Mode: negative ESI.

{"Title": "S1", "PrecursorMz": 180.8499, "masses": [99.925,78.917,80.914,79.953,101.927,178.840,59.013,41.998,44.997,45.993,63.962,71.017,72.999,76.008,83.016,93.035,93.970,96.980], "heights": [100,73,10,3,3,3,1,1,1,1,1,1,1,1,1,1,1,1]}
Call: Likely inorganic or metal-containing ion. RT = 1.0 min

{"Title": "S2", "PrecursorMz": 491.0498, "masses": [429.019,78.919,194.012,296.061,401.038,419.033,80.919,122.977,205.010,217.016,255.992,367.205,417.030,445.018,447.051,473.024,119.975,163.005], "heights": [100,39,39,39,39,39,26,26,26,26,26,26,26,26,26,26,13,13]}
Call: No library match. Candidate ion formulas, none certain: C19H15N4O10S- (score 0.12, explains 78%). RT = 0.9 min

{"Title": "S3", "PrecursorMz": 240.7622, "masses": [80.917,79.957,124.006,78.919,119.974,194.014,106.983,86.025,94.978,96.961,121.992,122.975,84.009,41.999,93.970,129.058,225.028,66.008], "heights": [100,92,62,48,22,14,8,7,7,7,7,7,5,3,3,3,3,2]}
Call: Likely inorganic or metal-containing ion. RT = 1.0 min

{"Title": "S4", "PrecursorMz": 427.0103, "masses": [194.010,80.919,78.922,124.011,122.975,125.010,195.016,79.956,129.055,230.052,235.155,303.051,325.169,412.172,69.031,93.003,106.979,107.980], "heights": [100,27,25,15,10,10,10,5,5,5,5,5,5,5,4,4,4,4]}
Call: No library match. Candidate ion formulas, none certain: C12H15N2O11S2- (score 0.15, explains 56%). RT = 1.0 min

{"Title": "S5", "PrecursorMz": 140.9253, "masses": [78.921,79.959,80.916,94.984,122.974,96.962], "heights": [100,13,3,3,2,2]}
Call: Likely inorganic or metal-containing ion. RT = 0.9 min

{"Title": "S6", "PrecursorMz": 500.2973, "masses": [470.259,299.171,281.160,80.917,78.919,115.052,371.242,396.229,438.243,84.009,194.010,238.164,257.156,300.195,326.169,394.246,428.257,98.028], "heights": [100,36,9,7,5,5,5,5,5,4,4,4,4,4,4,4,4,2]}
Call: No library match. Candidate ion formulas, none certain: C24H42N3O8- (score 0.09, explains 82%). RT = 0.9 min

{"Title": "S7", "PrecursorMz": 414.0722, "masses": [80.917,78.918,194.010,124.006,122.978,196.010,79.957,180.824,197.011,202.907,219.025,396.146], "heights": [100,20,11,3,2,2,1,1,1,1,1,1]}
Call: Likely inorganic or metal-containing ion. RT = 1.0 min

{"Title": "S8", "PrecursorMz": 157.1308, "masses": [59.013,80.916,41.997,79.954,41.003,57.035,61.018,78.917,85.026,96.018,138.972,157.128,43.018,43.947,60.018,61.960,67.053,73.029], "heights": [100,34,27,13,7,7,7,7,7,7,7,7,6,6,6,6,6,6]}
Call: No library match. No confident formula. RT = 0.9 min

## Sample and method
Sample origin: Haliotis discus hannai
Acquired on: ABI Sciex 5600 TripleTOF
Material: hepatopancreas
Treatment: 31 °C acute heat for 3 hours
Acclimation: 30 °C for 62 days
Method: negative ion mode, HILIC
Run details: chromatography: HILIC; Acquity UPLC BEH Amide (100 x 2.1mm, 1.7µm); heat exposure: group H exposure to 31°C for 3hours
Project: Metabolomics Adaptation of Juvenile Pacific Abalone Haliotis discus hannai to Heat Stress
Repository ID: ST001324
